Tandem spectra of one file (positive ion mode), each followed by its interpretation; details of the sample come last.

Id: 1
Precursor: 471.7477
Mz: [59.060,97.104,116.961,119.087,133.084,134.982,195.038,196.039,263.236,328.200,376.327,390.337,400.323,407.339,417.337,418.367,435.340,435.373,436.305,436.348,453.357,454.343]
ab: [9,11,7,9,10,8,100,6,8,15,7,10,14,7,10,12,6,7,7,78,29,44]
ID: Fragments with one fitting formula: 119.087 C9H11+, 59.060 C2H7N2+. No confident formula. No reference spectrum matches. tR 0.9 min.

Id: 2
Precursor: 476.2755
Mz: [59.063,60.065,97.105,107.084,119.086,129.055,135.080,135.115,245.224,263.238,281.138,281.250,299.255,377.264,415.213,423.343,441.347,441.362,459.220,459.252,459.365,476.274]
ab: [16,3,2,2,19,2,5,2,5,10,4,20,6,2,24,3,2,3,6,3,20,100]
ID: Precursor loses NH3 to 459.252. Fragments with one fitting formula: 119.086 C9H11+. No confident formula. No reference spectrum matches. tR 0.8 min.

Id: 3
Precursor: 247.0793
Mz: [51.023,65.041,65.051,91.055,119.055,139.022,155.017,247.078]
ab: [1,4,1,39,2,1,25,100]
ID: [M+H]+ of C14H14O2S, probably 1-methyl-4-(4-methylphenyl)sulfonylbenzene, Cc1ccc(S(=O)(=O)c2ccc(C)cc2)cc1. tR 0.6 min.
Peaks:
- 247.078 C14H15O2S+ (precursor)
- 155.017 C7H7O2S+ (C7H8 lost)
- 91.055 C7H7+
Chance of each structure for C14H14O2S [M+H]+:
- 1-methyl-4-(4-methylphenyl)sulfonylbenzene, Cc1ccc(S(=O)(=O)c2ccc(C)cc2)cc1 (0.78)
- none of these (0.22)

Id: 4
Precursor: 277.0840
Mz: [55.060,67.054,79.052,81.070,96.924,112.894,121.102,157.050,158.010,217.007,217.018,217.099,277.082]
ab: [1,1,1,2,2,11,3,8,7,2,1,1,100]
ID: Fragments with one fitting formula: 121.102 C9H13+, 81.070 C6H9+. No confident formula. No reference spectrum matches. tR 0.5 min.

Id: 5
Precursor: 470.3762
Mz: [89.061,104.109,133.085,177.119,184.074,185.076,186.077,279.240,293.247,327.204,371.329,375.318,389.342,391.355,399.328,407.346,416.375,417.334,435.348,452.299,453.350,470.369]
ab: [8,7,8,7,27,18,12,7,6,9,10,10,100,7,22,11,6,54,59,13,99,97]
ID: Precursor loses NH3 to 453.350. Fragments with one fitting formula: 104.109 C5H14NO+, 89.061 C4H9O2+. No confident formula. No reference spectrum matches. tR 1.0 min.

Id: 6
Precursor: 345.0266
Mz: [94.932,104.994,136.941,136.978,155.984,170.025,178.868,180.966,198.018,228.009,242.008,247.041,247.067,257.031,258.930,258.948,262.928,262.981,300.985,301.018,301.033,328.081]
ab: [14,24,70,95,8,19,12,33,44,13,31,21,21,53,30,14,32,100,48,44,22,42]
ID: Likely inorganic or metal-containing ion. tR 0.5 min.

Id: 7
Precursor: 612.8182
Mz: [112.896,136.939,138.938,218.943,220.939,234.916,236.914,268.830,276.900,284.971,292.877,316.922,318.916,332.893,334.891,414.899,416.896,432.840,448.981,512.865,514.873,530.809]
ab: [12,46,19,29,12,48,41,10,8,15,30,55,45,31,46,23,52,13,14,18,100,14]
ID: Likely inorganic or metal-containing ion. tR 0.4 min.

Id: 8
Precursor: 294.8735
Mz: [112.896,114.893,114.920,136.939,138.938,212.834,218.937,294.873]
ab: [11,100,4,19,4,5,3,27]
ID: Likely inorganic or metal-containing ion. tR 0.5 min.

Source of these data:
Sample origin: Homo sapiens
Run details: clinical group: bipolar disorder (type I); material: fasted plasma; method: positive mode QTOF
Data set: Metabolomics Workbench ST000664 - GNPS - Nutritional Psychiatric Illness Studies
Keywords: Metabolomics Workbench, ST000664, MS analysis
